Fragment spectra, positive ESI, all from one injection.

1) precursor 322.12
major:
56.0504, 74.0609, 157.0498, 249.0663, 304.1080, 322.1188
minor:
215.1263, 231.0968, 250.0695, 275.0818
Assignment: Unassigned. It comes off at 28.0 min.

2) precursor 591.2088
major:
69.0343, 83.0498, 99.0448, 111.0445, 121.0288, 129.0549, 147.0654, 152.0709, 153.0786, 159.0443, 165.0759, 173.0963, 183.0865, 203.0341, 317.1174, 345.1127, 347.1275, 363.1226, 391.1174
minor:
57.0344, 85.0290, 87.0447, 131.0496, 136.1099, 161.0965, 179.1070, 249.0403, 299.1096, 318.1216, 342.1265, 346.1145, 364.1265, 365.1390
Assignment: Fragments with one fitting formula: 165.0759 C6H13O5+, 152.0709 C8H10NO2+, 147.0654 C6H11O4+, 129.0549 C6H9O3+, 111.0445 C6H7O2+, 99.0448 C5H7O2+, 87.0447 C4H7O2+, 85.0290 C4H5O2+, 83.0498 C5H7O+. It comes off at 28.0 min.

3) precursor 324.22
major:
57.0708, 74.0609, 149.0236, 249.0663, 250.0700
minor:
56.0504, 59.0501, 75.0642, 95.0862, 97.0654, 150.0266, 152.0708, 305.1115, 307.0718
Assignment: Fragments with one fitting formula: 95.0862 C7H11+. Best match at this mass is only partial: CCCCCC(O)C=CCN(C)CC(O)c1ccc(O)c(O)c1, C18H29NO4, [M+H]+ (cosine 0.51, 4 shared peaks). It comes off at 28.0 min.

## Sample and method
Organism or sample type: Aspergillus terreus
Instrument: Q Exactive
Data set: FAC-MS A terreus
Accession: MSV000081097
